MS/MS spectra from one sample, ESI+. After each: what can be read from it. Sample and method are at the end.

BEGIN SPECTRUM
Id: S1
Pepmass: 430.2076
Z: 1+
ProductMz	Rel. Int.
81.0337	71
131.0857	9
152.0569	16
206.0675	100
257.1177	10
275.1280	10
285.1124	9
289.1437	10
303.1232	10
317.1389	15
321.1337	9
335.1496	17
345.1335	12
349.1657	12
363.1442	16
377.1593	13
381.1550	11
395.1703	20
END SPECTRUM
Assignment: C20H32NO9+; most likely C20H28O9 as [M+NH4]+. No structure assigned. This scan alone may not settle the call. Estimated probability 0.87. RT 6.4 min.
Peaks: 81.0337: C5H5O+; 285.1124: C17H17O4+; 289.1437: C17H21O4+; 303.1232: C17H19O5+; 317.1389: C18H21O5+; 321.1337: C17H21O6+; 335.1496: C18H23O6+; 345.1335: C19H21O6+; 349.1657: C19H25O6+; 363.1442: C19H23O7+; 377.1593: C20H25O7+; 381.1550: C19H25O8+; 395.1703: C20H27O8+

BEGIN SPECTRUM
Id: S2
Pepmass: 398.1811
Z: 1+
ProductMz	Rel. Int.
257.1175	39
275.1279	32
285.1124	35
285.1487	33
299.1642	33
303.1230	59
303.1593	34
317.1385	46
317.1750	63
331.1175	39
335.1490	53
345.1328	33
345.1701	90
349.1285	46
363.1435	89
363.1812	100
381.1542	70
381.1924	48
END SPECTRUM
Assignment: C19H28NO8+; most likely C19H24O8 as [M+NH4]+. No structure assigned. Estimated probability 0.97. RT 6.4 min.
Peaks: 257.1175: C16H17O3+; 275.1279: C16H19O4+; 285.1124: C17H17O4+; 285.1487: C18H21O3+; 303.1230: C17H19O5+; 303.1593: C18H23O4+; 317.1385: C18H21O5+; 331.1175: C18H19O6+; 335.1490: C18H23O6+; 345.1328: C19H21O6+; 349.1285: C18H21O7+; 363.1435: C19H23O7+; 381.1542: C19H25O8+

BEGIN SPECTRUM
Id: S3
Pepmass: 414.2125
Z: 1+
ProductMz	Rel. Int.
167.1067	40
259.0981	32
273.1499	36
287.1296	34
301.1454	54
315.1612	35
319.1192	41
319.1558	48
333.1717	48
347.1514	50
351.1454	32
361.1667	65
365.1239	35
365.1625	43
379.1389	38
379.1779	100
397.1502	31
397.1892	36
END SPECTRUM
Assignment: The ion is C20H32NO8+. This scan alone may not settle the call. RT 6.5 min.

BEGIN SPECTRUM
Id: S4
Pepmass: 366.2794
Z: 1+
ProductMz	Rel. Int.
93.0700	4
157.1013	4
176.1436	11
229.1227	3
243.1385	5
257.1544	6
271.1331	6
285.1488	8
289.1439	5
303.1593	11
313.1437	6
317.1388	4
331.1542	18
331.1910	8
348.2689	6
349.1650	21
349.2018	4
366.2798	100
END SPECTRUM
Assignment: Mass differences fit H2O to 348.2689. Small ions: 157.1013 C12H13+, 93.0700 C7H9+. No formula scored well. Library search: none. RT 7.1 min.

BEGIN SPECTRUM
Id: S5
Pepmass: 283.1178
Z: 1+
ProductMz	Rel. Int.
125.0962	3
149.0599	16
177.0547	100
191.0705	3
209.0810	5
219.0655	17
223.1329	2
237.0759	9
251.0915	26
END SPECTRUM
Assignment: C14H19O6+; most likely C14H18O6 as [M+H]+. No structure assigned. Estimated probability 0.87. RT 6.5 min.
Peaks: 149.0599: C9H9O2+; 177.0547: C10H9O3+; 209.0810: C11H13O4+; 219.0655: C12H11O4+; 237.0759: C12H13O5+; 251.0915: C13H15O5+

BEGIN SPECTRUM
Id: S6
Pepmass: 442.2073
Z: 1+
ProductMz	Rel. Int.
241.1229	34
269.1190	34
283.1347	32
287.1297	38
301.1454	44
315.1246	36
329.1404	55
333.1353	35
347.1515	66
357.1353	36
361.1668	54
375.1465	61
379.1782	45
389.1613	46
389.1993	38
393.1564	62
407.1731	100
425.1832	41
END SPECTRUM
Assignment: The ion is C21H32NO9+. This scan alone may not settle the call. RT 6.5 min.

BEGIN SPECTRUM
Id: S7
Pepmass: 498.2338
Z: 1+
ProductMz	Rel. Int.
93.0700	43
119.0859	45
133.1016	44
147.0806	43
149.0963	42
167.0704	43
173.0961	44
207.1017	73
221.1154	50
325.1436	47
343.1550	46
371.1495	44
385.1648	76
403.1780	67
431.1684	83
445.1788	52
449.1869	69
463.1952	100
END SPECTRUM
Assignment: C24H36NO10+; most likely C24H32O10 as [M+NH4]+. No structure assigned. Estimated probability 0.97. RT 7.1 min.
Peaks: 93.0700: C7H9+; 119.0859: C9H11+; 147.0806: C10H11O+; 149.0963: C10H13O+; 167.0704: C9H11O3+; 173.0961: C12H13O+; 207.1017: C12H15O3+; 371.1495: C21H23O6+; 385.1648: C22H25O6+

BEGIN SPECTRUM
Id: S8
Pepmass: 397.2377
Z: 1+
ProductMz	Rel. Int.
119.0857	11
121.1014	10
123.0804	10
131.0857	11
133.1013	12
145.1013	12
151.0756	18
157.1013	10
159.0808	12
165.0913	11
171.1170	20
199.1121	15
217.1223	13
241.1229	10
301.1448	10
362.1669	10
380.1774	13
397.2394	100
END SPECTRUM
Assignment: C25H33O4+; most likely C25H32O4 as [M+H]+. No structure assigned. Estimated probability 0.78. RT 7.1 min.
Peaks: 119.0857: C9H11+; 121.1014: C9H13+; 123.0804: C8H11O+; 145.1013: C11H13+; 151.0756: C9H11O2+; 157.1013: C12H13+; 159.0808: C11H11O+; 165.0913: C10H13O2+; 171.1170: C13H15+; 199.1121: C14H15O+; 217.1223: C14H17O2+; 241.1229: C16H17O2+; 397.2394: precursor

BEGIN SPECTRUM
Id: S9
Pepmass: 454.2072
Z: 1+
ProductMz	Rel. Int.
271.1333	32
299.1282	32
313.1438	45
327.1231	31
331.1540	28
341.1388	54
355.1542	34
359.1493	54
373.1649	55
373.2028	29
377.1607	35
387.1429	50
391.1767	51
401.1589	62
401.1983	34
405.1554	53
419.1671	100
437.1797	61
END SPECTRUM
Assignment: C22H32NO9+; most likely C22H28O9 as [M+NH4]+. No structure assigned. Estimated probability 0.98. RT 6.4 min.
Peaks: 271.1333: C17H19O3+; 313.1438: C19H21O4+; 327.1231: C19H19O5+; 331.1540: C19H23O5+; 341.1388: C20H21O5+; 355.1542: C21H23O5+; 359.1493: C20H23O6+; 373.1649: C21H25O6+; 377.1607: C20H25O7+; 401.1589: C22H25O7+; 405.1554: C21H25O8+; 437.1797: C22H29O9+

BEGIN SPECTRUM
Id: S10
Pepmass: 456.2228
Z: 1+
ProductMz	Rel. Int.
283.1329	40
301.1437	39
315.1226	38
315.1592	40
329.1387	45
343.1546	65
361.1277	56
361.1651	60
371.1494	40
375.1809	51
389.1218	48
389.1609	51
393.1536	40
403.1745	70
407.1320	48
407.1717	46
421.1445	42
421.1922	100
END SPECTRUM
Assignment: C22H34NO9+; most likely C22H30O9 as [M+NH4]+. No structure assigned. Estimated probability 0.99. RT 6.5 min.
Peaks: 315.1592: C19H23O4+; 329.1387: C19H21O5+; 343.1546: C20H23O5+; 361.1277: C19H21O7+; 361.1651: C20H25O6+; 371.1494: C21H23O6+; 375.1809: C21H27O6+; 389.1609: C21H25O7+; 393.1536: C20H25O8+; 403.1745: C22H27O7+

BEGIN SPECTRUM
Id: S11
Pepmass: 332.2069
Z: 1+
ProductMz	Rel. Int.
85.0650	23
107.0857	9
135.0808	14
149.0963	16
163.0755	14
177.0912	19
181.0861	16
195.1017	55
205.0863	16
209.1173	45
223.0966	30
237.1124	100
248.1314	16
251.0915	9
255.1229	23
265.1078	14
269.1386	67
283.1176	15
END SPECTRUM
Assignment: C16H30NO6+; most likely C16H26O6 as [M+NH4]+. No structure assigned. Estimated probability 0.84. RT 6.8 min.
Peaks: 85.0650: C5H9O+; 107.0857: C8H11+; 135.0808: C9H11O+; 149.0963: C10H13O+; 163.0755: C10H11O2+; 177.0912: C11H13O2+; 181.0861: C10H13O3+; 237.1124: C13H17O4+; 255.1229: C13H19O5+; 269.1386: C14H21O5+

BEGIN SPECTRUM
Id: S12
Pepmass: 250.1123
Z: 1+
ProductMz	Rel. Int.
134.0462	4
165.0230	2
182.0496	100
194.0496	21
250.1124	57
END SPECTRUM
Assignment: [M+H]+ of C11H15N5S; best candidate, uncertain: N-(3-methylbut-2-enyl)-2-methylsulfanyl-7H-purin-6-amine, CSc1nc(NCC=C(C)C)c2[nH]cnc2n1. Estimated probability 0.61. RT 7.0 min.
Chance of each structure for C11H15N5S [M+H]+: 61% N-(3-methylbut-2-enyl)-2-methylsulfanyl-7H-purin-6-amine, CSc1nc(NCC=C(C)C)c2[nH]cnc2n1; 39% other
Peaks: 182.0496: C6H8N5S+; 194.0496: C7H8N5S+; 250.1124: precursor

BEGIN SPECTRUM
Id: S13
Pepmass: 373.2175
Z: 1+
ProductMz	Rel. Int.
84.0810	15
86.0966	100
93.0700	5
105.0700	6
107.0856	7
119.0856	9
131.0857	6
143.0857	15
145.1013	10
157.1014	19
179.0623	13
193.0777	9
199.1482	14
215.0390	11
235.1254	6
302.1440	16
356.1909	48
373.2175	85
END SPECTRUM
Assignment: Mass differences fit NH3 to 356.1909. Small ions: 157.1014 C12H13+, 145.1013 C11H13+, 143.0857 C11H11+, 119.0856 C9H11+, 107.0856 C8H11+, 105.0700 C8H9+, 93.0700 C7H9+, 86.0966 C5H12N+, 84.0810 C5H10N+. Possible markers: 86.0966 (leucine or isoleucine immonium), 84.0810 (lysine or pipecolate immonium). No formula scored well. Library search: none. RT 7.1 min.

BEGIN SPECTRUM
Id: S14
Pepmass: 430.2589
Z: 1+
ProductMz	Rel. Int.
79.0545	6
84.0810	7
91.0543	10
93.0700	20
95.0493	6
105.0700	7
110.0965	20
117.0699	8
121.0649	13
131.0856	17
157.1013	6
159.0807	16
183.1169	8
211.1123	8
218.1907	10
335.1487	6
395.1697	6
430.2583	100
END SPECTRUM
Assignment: The ion is C25H36NO5+. This scan alone may not settle the call. Estimated probability 0.94. RT 6.5 min.
Peaks: 79.0545: C6H7+; 84.0810: C5H10N+; 91.0543: C7H7+; 93.0700: C7H9+; 95.0493: C6H7O+; 105.0700: C8H9+; 110.0965: C7H12N+; 117.0699: C9H9+; 121.0649: C8H9O+; 157.1013: C12H13+; 159.0807: C11H11O+; 183.1169: C14H15+; 211.1123: C15H15O+; 218.1907: C15H24N+; 430.2583: precursor

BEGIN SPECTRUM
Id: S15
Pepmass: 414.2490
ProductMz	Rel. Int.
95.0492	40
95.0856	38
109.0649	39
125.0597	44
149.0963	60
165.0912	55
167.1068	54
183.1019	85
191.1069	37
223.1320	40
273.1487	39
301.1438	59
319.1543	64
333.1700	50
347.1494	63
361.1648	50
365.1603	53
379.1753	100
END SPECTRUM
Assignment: C21H36NO7+; most likely C21H32O7 as [M+NH4]+. No structure assigned. Estimated probability 0.90. RT 6.8 min.
Peaks: 95.0492: C6H7O+; 95.0856: C7H11+; 109.0649: C7H9O+; 125.0597: C7H9O2+; 149.0963: C10H13O+; 165.0912: C10H13O2+; 167.1068: C10H15O2+; 183.1019: C10H15O3+; 191.1069: C12H15O2+; 301.1438: C18H21O4+; 319.1543: C18H23O5+; 333.1700: C19H25O5+

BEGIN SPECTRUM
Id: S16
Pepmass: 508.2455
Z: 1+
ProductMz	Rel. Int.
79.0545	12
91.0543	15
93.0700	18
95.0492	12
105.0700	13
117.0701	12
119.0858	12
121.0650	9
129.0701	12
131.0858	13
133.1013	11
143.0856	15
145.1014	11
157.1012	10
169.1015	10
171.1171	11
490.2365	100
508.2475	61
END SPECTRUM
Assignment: Candidate ion formulas, none certain: C26H39NO7P+ (score 0.61, explains 100%); C31H35NNaO4+ (score 0.10, explains 100%). If right, neutral C26H38NO7P, [M+H]+. Assuming C26H39NO7P+: main product ions: 490.2365 C26H37NO6P+, 171.1171 C13H15+, 169.1015 C13H13+, 157.1012 C12H13+, 145.1014 C11H13+, 143.0856 C11H11+, 129.0701 C10H9+, 121.0650 C8H9O+, 119.0858 C9H11+, 117.0701 C9H9+, 105.0700 C8H9+, 95.0492 C6H7O+, 93.0700 C7H9+, 91.0543 C7H7+, 79.0545 C6H7+. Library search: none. RT 6.8 min.

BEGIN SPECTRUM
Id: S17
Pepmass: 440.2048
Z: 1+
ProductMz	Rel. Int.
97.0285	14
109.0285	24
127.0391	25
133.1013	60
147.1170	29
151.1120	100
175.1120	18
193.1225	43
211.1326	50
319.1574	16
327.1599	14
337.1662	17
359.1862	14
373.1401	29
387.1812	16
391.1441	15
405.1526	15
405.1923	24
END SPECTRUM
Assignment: Small ions: 151.1120 C10H15O+, 147.1170 C11H15+, 127.0391 C6H7O3+, 109.0285 C6H5O2+, 97.0285 C5H5O2+. No formula scored well. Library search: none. RT 6.8 min.

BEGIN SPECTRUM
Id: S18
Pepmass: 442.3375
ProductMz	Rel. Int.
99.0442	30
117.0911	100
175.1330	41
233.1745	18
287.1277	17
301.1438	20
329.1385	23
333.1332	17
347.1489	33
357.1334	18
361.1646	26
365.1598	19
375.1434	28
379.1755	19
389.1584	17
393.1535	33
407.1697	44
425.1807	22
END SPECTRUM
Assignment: [M+NH4]+ of C21H44O8; probably PPG (7), CC(O)COC(C)COC(C)COC(C)COC(C)COC(C)COC(C)CO or a near isomer. Some main peaks are unassigned, so the spectrum may be mixed. RT 6.9 min.

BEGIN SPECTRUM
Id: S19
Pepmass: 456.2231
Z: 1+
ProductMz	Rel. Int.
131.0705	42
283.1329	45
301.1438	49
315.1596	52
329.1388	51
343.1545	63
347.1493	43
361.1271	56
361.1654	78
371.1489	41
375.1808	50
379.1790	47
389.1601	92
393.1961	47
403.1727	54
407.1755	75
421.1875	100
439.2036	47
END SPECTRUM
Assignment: C22H34NO9+; most likely C22H30O9 as [M+NH4]+. No structure assigned. Estimated probability 0.98. RT 7.0 min.
Peaks: 131.0705: C6H11O3+; 315.1596: C19H23O4+; 329.1388: C19H21O5+; 343.1545: C20H23O5+; 347.1493: C19H23O6+; 361.1654: C20H25O6+; 371.1489: C21H23O6+; 375.1808: C21H27O6+; 389.1601: C21H25O7+

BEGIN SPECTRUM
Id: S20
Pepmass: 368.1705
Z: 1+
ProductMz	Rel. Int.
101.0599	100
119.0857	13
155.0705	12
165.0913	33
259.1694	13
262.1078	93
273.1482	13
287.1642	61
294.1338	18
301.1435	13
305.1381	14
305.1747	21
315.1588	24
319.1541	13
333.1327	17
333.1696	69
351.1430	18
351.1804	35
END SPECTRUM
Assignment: Best ion formula, uncertain: C18H26NO7+. Estimated probability 0.62. RT 7.0 min.
Peaks: 101.0599: C5H9O2+; 119.0857: C9H11+; 155.0705: C8H11O3+; 165.0913: C10H13O2+; 259.1694: C17H23O2+; 262.1078: C14H16NO4+; 273.1482: C17H21O3+; 294.1338: C15H20NO5+; 305.1381: C17H21O5+; 333.1327: C18H21O6+

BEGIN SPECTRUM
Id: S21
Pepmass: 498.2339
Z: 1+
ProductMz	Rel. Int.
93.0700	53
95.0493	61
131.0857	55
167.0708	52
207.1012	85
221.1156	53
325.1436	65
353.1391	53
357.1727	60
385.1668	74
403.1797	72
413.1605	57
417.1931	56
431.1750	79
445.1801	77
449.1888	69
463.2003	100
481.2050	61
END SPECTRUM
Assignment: C24H36NO10+; most likely C24H32O10 as [M+NH4]+. No structure assigned. Estimated probability 0.97. RT 6.7 min.
Peaks: 93.0700: C7H9+; 95.0493: C6H7O+; 167.0708: C9H11O3+; 207.1012: C12H15O3+; 353.1391: C21H21O5+; 413.1605: C23H25O7+

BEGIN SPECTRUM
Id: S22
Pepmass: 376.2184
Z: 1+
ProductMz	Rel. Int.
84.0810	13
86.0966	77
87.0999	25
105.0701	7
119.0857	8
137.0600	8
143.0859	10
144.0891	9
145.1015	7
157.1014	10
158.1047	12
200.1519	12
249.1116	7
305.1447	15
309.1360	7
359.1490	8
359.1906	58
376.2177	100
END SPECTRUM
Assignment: Small ions: 157.1014 C12H13+, 145.1015 C11H13+, 143.0859 C11H11+, 137.0600 C8H9O2+, 119.0857 C9H11+, 105.0701 C8H9+, 86.0966 C5H12N+, 84.0810 C5H10N+. Possible markers: 86.0966 (leucine or isoleucine immonium), 84.0810 (lysine or pipecolate immonium). No formula scored well. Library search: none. RT 7.1 min.

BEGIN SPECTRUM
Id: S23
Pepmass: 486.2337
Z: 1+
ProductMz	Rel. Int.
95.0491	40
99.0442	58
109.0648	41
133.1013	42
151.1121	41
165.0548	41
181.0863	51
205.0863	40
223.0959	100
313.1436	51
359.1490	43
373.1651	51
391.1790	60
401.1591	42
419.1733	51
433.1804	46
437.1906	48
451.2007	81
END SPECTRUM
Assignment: Best ion formula, uncertain: C23H36NO10+. Estimated probability 0.57. RT 7.0 min.
Peaks: 95.0491: C6H7O+; 99.0442: C5H7O2+; 109.0648: C7H9O+; 151.1121: C10H15O+; 165.0548: C9H9O3+; 181.0863: C10H13O3+; 205.0863: C12H13O3+; 223.0959: C12H15O4+; 359.1490: C20H23O6+; 373.1651: C21H25O6+; 401.1591: C22H25O7+

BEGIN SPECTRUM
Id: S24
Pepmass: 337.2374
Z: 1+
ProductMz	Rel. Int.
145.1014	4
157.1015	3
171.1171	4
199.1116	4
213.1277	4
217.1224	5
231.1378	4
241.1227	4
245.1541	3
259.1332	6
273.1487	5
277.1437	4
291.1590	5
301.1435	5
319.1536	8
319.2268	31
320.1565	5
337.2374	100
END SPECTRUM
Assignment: The ion is C20H33O4+. RT 6.9 min.

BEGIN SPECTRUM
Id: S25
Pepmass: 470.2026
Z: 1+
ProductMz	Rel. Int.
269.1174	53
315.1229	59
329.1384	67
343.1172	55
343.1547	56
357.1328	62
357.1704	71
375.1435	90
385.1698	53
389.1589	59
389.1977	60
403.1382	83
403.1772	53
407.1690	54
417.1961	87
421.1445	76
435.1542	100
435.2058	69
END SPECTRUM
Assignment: C22H32NO10+; most likely C22H28O10 as [M+NH4]+. No structure assigned. Estimated probability 0.94. RT 6.6 min.
Peaks: 329.1384: C19H21O5+; 343.1172: C19H19O6+; 343.1547: C20H23O5+; 357.1328: C20H21O6+; 357.1704: C21H25O5+; 375.1435: C20H23O7+; 389.1589: C21H25O7+; 403.1382: C21H23O8+

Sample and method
Source given for the study: Ocean Environmental Samples
Acquired on: Q Exactive
Method: Q Exactive
Setting: ocean, CCE P2107 cruise
Dataset: 220420 CCEP2107JA EnvMetabOrbi
Keywords: Ocean
